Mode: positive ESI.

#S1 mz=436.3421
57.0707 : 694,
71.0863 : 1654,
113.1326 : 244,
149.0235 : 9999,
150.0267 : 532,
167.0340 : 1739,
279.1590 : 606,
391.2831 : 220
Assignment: Likely formula C26H42O4 ([M+NH4]+, ion C26H46NO4+). Estimated probability 0.93. RT = 6.1 min.
Ranked candidates for C26H42O4 [M+NH4]+: 0.11 Dinonyl phthalate, CCCCCCCCCOC(=O)c1ccccc1C(=O)OCCCCCCCCC | 0.05 Octyl decyl phthalate, CCCCCCCCCCOC(=O)c1ccccc1C(=O)OCCCCCCCC | 0.04 1-O-heptyl 2-O-undecyl benzene-1,2-dicarboxylate, CCCCCCCCCCCOC(=O)c1ccccc1C(=O)OCCCCCCC | 0.03 bis(2-ethylheptyl) benzene-1,2-dicarboxylate, CCCCCC(CC)COC(=O)c1ccccc1C(=O)OCC(CC)CCCCC | 0.77 something else
Annotated peaks: 57.0707 C4H9+ | 71.0863 C5H11+ | 149.0235 C8H5O3+ | 167.0340 C8H7O4+ | 279.1590 C16H23O4+

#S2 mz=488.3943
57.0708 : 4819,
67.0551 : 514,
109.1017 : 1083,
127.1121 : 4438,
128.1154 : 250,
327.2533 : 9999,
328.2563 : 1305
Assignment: Best ion formula, uncertain: C27H54NO6+. RT = 6.3 min.
Annotated peaks: 57.0708 C4H9+ | 67.0551 C5H7+ | 109.1017 C8H13+ | 127.1121 C8H15O+ | 327.2533 C19H35O4+

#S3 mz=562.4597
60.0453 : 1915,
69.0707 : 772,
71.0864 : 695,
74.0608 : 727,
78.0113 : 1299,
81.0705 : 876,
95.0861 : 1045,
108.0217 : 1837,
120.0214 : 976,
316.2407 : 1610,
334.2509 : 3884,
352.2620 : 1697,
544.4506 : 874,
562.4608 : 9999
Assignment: Losses from the precursor: H2O to 544.4506. Fragments with one fitting formula: 95.0861 C7H11+, 81.0705 C6H9+, 74.0608 C3H8NO+, 71.0864 C5H11+, 69.0707 C5H9+, 60.0453 C2H6NO+. Ranked ion formulas (unconfirmed): C31H65NO5P+ (93% of fragment height). RT = 6.3 min

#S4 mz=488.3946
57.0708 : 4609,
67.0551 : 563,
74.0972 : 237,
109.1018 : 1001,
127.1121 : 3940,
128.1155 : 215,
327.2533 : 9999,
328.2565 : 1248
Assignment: Best ion formula, uncertain: C27H54NO6+. RT = 6.1 min.
Annotated peaks: 57.0708 C4H9+ | 67.0551 C5H7+ | 109.1018 C8H13+ | 127.1121 C8H15O+ | 327.2533 C19H35O4+

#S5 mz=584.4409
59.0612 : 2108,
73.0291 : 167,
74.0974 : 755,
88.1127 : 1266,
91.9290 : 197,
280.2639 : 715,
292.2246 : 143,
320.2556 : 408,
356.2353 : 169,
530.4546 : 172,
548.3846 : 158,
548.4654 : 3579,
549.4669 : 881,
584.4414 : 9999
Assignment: Losses from the precursor: HCl to 548.4654. Fragments with one fitting formula: 88.1127 C5H14N+, 74.0974 C4H12N+, 59.0612 C2H7N2+. RT = 6.1 min

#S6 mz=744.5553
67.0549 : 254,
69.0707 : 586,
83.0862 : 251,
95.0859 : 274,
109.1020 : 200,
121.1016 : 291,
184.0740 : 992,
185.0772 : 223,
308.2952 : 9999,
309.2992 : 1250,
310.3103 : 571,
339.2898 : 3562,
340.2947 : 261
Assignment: Likely formula C41H78NO8P ([M+H]+, ion C41H79NO8P+). Estimated probability 0.79. RT = 6.2 min.
Ranked candidates for C41H78NO8P [M+H]+: 0.30 LNAPE 18:1/N-18:1, CCCCCCCCC=CCCCCCCCC(=O)NCCOP(=O)(O)OCC(O)COC(=O)CCCCCCCC=CCCCCCCCC | 0.70 something else
Annotated peaks: 69.0707 C5H9+ | 184.0740 C5H15NO4P+ | 308.2952 C20H38NO+ | 310.3103 C20H40NO+ | 339.2898 C21H39O3+

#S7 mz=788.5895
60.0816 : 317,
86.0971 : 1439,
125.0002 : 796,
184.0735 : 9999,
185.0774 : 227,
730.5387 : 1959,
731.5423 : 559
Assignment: Best ion formula, uncertain: C42H83N3O8P+. Estimated probability 0.67. RT = 6.0 min.
Annotated peaks: 86.0971 C5H12N+ | 125.0002 C2H6O4P+ | 730.5387 C40H77NO8P+ (loss of C2H6N2)

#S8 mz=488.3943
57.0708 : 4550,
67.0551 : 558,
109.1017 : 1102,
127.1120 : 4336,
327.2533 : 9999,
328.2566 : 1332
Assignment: Best ion formula, uncertain: C27H54NO6+. RT = 5.9 min.
Annotated peaks: 57.0708 C4H9+ | 67.0551 C5H7+ | 109.1017 C8H13+ | 127.1120 C8H15O+ | 327.2533 C19H35O4+

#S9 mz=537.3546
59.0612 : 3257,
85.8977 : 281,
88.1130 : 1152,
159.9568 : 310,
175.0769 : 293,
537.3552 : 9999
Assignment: Best ion formula, uncertain: C29H54KO6+. This ion alone may not settle the call. RT = 5.9 min

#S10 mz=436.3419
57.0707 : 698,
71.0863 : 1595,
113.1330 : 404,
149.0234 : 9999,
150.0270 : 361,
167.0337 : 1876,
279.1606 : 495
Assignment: Likely formula C26H42O4 ([M+NH4]+, ion C26H46NO4+). Likely class: Benzene and substituted derivatives. Estimated probability 0.93. RT = 6.3 min.
Ranked candidates for C26H42O4 [M+NH4]+: 0.11 Dinonyl phthalate, CCCCCCCCCOC(=O)c1ccccc1C(=O)OCCCCCCCCC | 0.05 Octyl decyl phthalate, CCCCCCCCCCOC(=O)c1ccccc1C(=O)OCCCCCCCC | 0.04 1-O-heptyl 2-O-undecyl benzene-1,2-dicarboxylate, CCCCCCCCCCCOC(=O)c1ccccc1C(=O)OCCCCCCC | 0.03 bis(2-ethylheptyl) benzene-1,2-dicarboxylate, CCCCCC(CC)COC(=O)c1ccccc1C(=O)OCC(CC)CCCCC | 0.77 something else
Annotated peaks: 57.0707 C4H9+ | 71.0863 C5H11+ | 113.1330 C8H17+ | 149.0234 C8H5O3+ | 167.0337 C8H7O4+ | 279.1606 C16H23O4+

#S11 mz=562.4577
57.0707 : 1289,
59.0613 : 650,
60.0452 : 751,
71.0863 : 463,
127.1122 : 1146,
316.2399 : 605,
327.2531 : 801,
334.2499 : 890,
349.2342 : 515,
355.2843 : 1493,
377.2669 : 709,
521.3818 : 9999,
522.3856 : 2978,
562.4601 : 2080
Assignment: Fragments with one fitting formula: 60.0452 C2H6NO+, 59.0613 C2H7N2+, 57.0707 C4H9+. RT = 5.8 min

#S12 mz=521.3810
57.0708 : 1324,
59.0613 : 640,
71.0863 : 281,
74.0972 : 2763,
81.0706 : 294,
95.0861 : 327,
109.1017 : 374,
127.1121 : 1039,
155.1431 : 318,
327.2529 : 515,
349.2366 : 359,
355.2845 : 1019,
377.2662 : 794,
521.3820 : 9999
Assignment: The ion is C29H54NaO6+. Estimated probability 0.99. RT = 6.1 min.
Annotated peaks: 57.0708 C4H9+ | 71.0863 C5H11+ | 81.0706 C6H9+ | 95.0861 C7H11+ | 109.1017 C8H13+ | 127.1121 C8H15O+ | 155.1431 C10H19O+ | 349.2366 C19H34NaO4+ | 377.2662 C21H38NaO4+ | 521.3820 C29H54NaO6+ precursor

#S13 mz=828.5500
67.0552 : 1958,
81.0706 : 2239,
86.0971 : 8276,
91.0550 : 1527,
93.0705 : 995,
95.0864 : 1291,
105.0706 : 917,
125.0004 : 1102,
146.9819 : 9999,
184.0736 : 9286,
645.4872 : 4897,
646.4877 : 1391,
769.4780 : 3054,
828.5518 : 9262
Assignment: Best ion formula, uncertain: C46H80NNaO8P+. Estimated probability 0.85. RT = 6.3 min.
Annotated peaks: 67.0552 C5H7+ | 81.0706 C6H9+ | 86.0971 C5H12N+ | 91.0550 C7H7+ | 93.0705 C7H9+ | 95.0864 C7H11+ | 105.0706 C8H9+ | 146.9819 C2H5NaO4P+ | 769.4780 C43H71NaO8P+ (loss of C3H9N) | 828.5518 C46H80NNaO8P+ precursor

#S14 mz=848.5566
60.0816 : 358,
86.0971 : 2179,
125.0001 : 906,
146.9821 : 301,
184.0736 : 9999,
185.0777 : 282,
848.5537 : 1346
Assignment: Tentatively the lipid PC 38:4 (C46H84NO8P, [M+K]+). This ion alone may not settle the call. Estimated probability 0.59. RT = 6.1 min.
Annotated peaks: 86.0971 C5H12N+ | 848.5537 C46H84KNO8P+ precursor

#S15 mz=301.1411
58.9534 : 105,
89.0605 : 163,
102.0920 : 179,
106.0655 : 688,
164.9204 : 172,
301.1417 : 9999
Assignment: Fragments with one fitting formula: 106.0655 C7H8N+, 89.0605 C4H9O2+. RT = 5.7 min

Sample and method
Organism or sample type: Homo sapiens
Sample: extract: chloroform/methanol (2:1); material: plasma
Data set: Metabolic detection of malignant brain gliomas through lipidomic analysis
